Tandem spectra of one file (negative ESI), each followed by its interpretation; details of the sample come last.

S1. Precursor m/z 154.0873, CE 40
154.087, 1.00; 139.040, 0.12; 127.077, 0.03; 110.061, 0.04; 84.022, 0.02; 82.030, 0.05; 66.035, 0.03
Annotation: Ion C8H12NO2-, likely [M-H]- of C8H13NO2; structure open. Eluted at 92 s.
Annotated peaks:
154.087: C8H12NO2- precursor
127.077: C7H11O2-
110.061: C6H8NO-
82.030: C4H4NO-
66.035: C4H4N-

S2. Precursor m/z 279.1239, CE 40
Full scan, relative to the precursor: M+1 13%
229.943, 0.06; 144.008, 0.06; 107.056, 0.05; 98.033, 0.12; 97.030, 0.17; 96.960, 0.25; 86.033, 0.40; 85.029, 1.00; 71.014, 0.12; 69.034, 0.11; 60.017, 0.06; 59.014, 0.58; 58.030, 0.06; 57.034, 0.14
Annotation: Ion formula probably C15H19O5-. Another ion of the same compound would help confirm this. Eluted at 90 s.
Annotated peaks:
97.030: C5H5O2-
85.029: C4H5O2-
71.014: C3H3O2-
69.034: C4H5O-
59.014: C2H3O2-
57.034: C3H5O-

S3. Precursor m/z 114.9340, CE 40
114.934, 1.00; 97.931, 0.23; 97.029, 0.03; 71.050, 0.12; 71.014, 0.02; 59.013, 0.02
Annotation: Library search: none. No confident formula. The spectrum may be mixed. Eluted at 88 s.

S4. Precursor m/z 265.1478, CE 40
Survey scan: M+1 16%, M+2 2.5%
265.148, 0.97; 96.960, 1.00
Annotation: Tentatively Dodecyl sulfate, CCCCCCCCCCCCOS(=O)(=O)O or a related isomer (C12H26O4S, [M-H]-). Eluted at 90 s.
Annotated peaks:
265.148: C12H25O4S- precursor
96.960: HO4S-
Structure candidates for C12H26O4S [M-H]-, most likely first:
Dodecyl sulfate, CCCCCCCCCCCCOS(=O)(=O)O, p=0.40
none of these, p=0.60

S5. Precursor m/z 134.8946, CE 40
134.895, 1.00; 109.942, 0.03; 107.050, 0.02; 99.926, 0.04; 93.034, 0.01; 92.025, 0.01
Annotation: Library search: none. No confident formula. Eluted at 90 s.

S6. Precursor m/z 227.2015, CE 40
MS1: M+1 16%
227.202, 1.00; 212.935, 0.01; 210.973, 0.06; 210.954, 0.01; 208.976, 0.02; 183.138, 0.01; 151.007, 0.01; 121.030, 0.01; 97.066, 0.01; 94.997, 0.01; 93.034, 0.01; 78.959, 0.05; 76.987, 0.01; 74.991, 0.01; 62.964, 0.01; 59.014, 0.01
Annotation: Ion formula probably C14H27O2-. A better scan would help confirm this. Eluted at 90 s.

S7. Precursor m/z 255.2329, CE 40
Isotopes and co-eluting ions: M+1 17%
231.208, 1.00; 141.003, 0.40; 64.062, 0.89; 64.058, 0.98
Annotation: Composition C16H31O2-; not identified further. Possibly formed in the source. Some main peaks are unassigned, so the spectrum may be mixed. Eluted at 90 s.

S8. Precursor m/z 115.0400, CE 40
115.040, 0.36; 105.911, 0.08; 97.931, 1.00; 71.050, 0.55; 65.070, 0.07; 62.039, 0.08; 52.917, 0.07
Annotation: Ion C5H7O3-, likely [M-H]- of C5H8O3; structure open. The spectrum may be mixed. Eluted at 88 s.

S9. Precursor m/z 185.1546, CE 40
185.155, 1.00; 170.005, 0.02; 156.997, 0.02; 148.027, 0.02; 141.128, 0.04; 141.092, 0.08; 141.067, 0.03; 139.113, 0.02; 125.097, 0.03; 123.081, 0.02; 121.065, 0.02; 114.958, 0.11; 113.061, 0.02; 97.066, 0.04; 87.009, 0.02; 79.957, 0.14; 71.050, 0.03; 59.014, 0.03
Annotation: Ion C11H21O2-, likely [M-H]- of C11H22O2; structure open. The spectrum may be mixed. Eluted at 92 s.

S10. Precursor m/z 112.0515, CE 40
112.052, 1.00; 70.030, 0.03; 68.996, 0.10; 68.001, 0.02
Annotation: Composition C4H6N3O-; not identified further. Eluted at 87 s.

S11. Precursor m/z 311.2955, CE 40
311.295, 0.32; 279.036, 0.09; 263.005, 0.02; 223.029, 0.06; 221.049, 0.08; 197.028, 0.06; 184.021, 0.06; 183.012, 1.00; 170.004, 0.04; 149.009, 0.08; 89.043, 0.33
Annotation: Ion formula probably C20H39O2-. The spectrum may be mixed. Eluted at 88 s.

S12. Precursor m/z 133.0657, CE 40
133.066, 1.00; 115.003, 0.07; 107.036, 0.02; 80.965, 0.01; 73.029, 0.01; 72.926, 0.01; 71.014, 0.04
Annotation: Ion formula probably C9H9O-. A better scan would help confirm this. Eluted at 87 s.

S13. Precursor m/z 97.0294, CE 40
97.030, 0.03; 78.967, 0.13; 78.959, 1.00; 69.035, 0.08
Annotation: Composition C5H5O2-; not identified further. Another ion of the same compound would help confirm this. Some main peaks are unassigned, so the spectrum may be mixed. The spectrum may be mixed. Eluted at 88 s.

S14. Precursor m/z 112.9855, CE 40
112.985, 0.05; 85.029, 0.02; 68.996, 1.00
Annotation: [M-H]- of C2HF3O2, probably Trifluoroacetic acid, O=C(O)C(F)(F)F. Eluted at 88 s.
Annotated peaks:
112.985: C2F3O2- precursor
68.996: CF3-
Structure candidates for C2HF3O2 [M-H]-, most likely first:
Trifluoroacetic acid, O=C(O)C(F)(F)F, p=0.82
none of these, p=0.18

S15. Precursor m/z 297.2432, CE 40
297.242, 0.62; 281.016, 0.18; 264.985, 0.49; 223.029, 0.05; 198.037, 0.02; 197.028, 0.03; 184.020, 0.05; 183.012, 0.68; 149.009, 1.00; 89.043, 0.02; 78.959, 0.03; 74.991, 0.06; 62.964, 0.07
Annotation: Ion C18H33O3-, likely [M-H]- of C18H34O3; structure open. The spectrum may be mixed. Eluted at 87 s.

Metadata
MS platform: Thermo Q Exactive HF-X Orbitrap
Run type: pooled QC
Method: data-dependent MS/MS, negative mode
This injection: chromatography: HILIC; SeQuant ZIC- pHILIC (150 x 2.1mm,5um); material: Brain
Study: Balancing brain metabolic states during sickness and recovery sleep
